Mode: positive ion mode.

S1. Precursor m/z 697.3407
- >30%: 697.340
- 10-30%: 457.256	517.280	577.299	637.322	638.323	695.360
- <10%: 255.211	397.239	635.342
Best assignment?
Losses from the precursor: C2H4O2 to 637.322, C6H12O6 to 517.280. Best ion formula, uncertain: C33H54NaO14+. This scan alone may not settle the call. Confidence 0.80. Elutes at 360 s.

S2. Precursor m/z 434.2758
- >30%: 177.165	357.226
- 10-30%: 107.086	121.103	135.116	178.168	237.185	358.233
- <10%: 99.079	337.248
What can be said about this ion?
Composition C21H40NO8+; not identified further. This scan alone may not settle the call. Confidence 0.93. Elutes at 352 s.

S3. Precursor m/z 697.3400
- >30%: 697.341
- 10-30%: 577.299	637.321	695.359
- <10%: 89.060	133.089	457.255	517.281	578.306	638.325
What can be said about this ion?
Losses from the precursor: C2H4O2 to 637.321. Best ion formula, uncertain: C33H54NaO14+. This scan alone may not settle the call. Confidence 0.80. Elutes at 361 s.

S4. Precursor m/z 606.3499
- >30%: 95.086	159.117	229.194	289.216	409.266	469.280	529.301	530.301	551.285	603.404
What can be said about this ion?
Best ion formula, uncertain: C29H52NO12+. This scan alone may not settle the call. Confidence 0.78. Elutes at 355 s.

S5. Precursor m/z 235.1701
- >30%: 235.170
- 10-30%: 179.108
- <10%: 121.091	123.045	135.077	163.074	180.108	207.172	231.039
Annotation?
Losses from the precursor: C4H8 to 179.108. Likely 3,5-Ditert-butyl-4-hydroxybenzaldehyde, CC(C)(C)c1cc(C=O)cc(C(C)(C)C)c1O (C15H22O2, [M+H]+). This scan alone may not settle the call. Confidence 0.74. Elutes at 350 s.
Structure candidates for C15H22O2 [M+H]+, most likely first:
3,5-Ditert-butyl-4-hydroxybenzaldehyde, CC(C)(C)c1cc(C=O)cc(C(C)(C)C)c1O, p=0.74
3,5-Di-tert-butylsalicylaldehyde, CC(C)(C)c1cc(C=O)c(O)c(C(C)(C)C)c1, p=0.11
other, p=0.15

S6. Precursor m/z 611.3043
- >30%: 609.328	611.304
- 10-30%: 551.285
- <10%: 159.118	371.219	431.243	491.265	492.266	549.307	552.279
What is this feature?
Losses from the precursor: C2H4O2 to 551.285, C6H12O6 to 431.243. Best ion formula, uncertain: C29H48NaO12+. This scan alone may not settle the call. Elutes at 352 s.

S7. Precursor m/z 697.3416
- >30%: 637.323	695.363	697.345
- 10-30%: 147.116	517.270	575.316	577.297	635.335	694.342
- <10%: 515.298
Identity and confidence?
Losses from the precursor: C2H4O2 to 637.323. Best ion formula, uncertain: C33H54NaO14+. This scan alone may not settle the call. Elutes at 354 s.

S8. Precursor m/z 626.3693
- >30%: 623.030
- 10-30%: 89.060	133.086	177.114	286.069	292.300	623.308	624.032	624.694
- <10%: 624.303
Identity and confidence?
Low-mass fragments fit 89.060 C4H9O2+. Elutes at 362 s.

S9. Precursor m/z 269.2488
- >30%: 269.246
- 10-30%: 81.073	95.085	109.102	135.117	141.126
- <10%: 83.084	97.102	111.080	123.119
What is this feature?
Low-mass fragments fit 109.102 C8H13+, 97.102 C7H13+, 95.085 C7H11+. Elutes at 355 s.

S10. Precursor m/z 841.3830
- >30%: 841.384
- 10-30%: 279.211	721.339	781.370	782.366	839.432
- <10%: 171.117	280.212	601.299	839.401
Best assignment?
Best ion formula, uncertain: C41H54N8NaO10+. This scan alone may not settle the call. Confidence 0.75. Elutes at 356 s.

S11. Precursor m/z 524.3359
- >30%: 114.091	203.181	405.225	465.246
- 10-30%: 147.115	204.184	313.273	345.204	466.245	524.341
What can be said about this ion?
No confident match or formula. Elutes at 359 s.

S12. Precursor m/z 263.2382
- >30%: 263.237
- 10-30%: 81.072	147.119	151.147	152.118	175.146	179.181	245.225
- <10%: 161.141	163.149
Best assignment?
Fragment formulas: 179.181 C13H23+, 163.149 C12H19+. Composition C18H31O+; not identified further. Elutes at 363 s.

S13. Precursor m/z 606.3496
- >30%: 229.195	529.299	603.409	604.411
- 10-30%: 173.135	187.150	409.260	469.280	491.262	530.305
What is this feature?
Best ion formula, uncertain: C29H52NO12+. This scan alone may not settle the call. Elutes at 353 s.

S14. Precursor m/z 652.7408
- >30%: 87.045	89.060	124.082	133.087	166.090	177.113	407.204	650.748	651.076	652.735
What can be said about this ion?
Low-mass fragments fit 133.087 C6H13O3+, 89.060 C4H9O2+, 87.045 C4H7O2+. Elutes at 363 s.

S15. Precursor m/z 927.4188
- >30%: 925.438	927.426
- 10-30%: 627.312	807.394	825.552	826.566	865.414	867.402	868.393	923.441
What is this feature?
Losses from the precursor: C2H4O2 to 867.402. Elutes at 354 s.

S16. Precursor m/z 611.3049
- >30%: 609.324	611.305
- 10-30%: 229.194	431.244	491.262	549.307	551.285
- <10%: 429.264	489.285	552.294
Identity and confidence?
Losses from the precursor: C2H4O2 to 551.285, C6H12O6 to 431.244. Best ion formula, uncertain: C29H48NaO12+. This scan alone may not settle the call. Confidence 0.73. Elutes at 351 s.

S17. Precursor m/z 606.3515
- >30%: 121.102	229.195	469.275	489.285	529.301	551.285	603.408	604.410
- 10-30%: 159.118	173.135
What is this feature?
Best ion formula, uncertain: C29H52NO12+. This scan alone may not settle the call. Elutes at 352 s.

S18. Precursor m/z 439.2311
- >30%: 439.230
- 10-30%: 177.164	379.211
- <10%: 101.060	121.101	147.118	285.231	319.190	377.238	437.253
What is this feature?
Losses from the precursor: C2H4O2 to 379.211. Best ion formula, uncertain: C21H36NaO8+. Confidence 0.59. Elutes at 354 s.

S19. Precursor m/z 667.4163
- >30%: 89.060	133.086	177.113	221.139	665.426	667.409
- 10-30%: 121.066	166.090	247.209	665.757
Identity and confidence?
Low-mass fragments fit 89.060 C4H9O2+. Elutes at 364 s.

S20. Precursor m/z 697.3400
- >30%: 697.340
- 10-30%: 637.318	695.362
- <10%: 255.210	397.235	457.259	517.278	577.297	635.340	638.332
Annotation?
Losses from the precursor: C2H4O2 to 637.318, C6H12O6 to 517.278. Best ion formula, uncertain: C33H54NaO14+. This scan alone may not settle the call. Confidence 0.80. Elutes at 360 s.

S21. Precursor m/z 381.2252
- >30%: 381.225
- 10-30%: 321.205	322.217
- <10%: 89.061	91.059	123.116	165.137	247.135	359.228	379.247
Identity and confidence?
Losses from the precursor: C2H4O2 to 321.205. Fragment formulas: 321.205 C17H30NaO4+, 89.061 C4H9O2+. Best ion formula, uncertain: C19H34NaO6+. Confidence 0.81. Elutes at 361 s.

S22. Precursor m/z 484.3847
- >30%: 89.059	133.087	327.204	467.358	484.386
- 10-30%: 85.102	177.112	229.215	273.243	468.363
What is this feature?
Losses from the precursor: NH3 to 467.358. Main product ions: 467.358 C24H51O8+, 327.204 C14H31O8+, 133.087 C6H13O3+. Tentatively CCCCCCCCCCOCCOCCOCCOCCOCCOCCOCCO or a related isomer (C24H50O8, [M+NH4]+). Likely class: Organooxygen compounds. Confidence 0.58. Elutes at 350 s.
Structure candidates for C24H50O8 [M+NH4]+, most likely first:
CCCCCCCCCCOCCOCCOCCOCCOCCOCCOCCO, p=0.58
CC(C)CCCCCCCOCCOCCOCCOCCOCCOCCOCCO, p=0.06
other, p=0.36

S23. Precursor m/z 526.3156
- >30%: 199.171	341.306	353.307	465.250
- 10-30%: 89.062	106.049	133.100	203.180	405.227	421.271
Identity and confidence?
Fragments: 353.307 C22H41O3+, 341.306 C21H41O3+. Probably LPS 18:0, C24H48NO9P, as [M+H]+. Confidence 0.86. Elutes at 363 s.

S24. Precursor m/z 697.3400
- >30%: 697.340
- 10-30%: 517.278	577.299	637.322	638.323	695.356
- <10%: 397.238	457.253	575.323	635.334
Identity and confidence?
Losses from the precursor: C2H4O2 to 637.322, C6H12O6 to 517.278. Best ion formula, uncertain: C33H54NaO14+. This scan alone may not settle the call. Confidence 0.80. Elutes at 359 s.

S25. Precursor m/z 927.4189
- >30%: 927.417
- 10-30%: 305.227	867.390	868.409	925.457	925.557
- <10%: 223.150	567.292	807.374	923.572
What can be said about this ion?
Unknown. Elutes at 362 s.

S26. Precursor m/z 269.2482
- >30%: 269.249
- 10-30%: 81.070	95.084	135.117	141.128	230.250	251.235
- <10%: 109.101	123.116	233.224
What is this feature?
Composition C17H33O2+; not identified further. This scan alone may not settle the call. Elutes at 357 s.

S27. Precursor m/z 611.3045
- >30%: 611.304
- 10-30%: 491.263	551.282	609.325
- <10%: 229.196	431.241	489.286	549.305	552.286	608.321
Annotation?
Losses from the precursor: C2H4O2 to 551.282, C6H12O6 to 431.241. Best ion formula, uncertain: C29H48NaO12+. This scan alone may not settle the call. Confidence 0.79. Elutes at 353 s.

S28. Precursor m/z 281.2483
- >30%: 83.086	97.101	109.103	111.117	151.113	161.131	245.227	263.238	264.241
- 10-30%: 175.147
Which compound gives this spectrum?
Losses from the precursor: H2O to 263.238, 2 H2O to 245.227. Assigned ions: 263.238 C18H31O+, 245.227 C18H29+, 97.101 C7H13+, 83.086 C6H11+. C18H33O2+; most likely C18H32O2 as [M+H]+. No structure assigned. Likely class: Fatty Acyls. Confidence 0.84. Elutes at 362 s.

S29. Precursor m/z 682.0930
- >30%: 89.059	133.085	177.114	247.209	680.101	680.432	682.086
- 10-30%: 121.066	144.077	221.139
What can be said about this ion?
Low-mass fragments fit 144.077 C5H10N3O2+, 89.059 C4H9O2+. Elutes at 363 s.

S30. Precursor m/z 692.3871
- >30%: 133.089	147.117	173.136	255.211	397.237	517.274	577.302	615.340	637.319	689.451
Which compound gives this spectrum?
Best ion formula, uncertain: C33H58NO14+. This scan alone may not settle the call. Confidence 0.78. Elutes at 360 s.

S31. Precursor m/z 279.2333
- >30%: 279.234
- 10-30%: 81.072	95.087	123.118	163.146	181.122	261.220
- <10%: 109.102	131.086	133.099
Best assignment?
Composition C18H31O2+; not identified further. Elutes at 351 s.

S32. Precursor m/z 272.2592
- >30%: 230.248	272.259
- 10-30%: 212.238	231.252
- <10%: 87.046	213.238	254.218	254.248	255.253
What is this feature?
Losses from the precursor: C2H2O to 230.248, C2H4O2 to 212.238. Composition C16H34NO2+; not identified further. This scan alone may not settle the call. Confidence 0.97. Elutes at 357 s.

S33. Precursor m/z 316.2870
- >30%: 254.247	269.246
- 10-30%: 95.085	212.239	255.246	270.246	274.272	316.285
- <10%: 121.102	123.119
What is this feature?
Losses from the precursor: C2H6O to 270.246. Best ion formula, uncertain: C18H38NO3+. This scan alone may not settle the call. Elutes at 359 s.

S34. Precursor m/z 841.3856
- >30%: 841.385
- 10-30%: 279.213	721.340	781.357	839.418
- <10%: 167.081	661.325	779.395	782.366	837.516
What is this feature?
Losses from the precursor: C6H12O6 to 661.325. Best ion formula, uncertain: C41H54N8NaO10+. This scan alone may not settle the call. Confidence 0.78. Elutes at 355 s.

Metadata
Organism or sample type: Homo sapiens
MS platform: maXis
Preparation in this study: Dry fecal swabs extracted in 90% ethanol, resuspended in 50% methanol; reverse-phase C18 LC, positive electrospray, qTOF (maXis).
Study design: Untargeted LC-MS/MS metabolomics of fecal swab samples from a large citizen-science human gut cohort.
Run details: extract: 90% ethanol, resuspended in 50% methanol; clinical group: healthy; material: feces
Dataset: AmericanGut3K dataset
Accession: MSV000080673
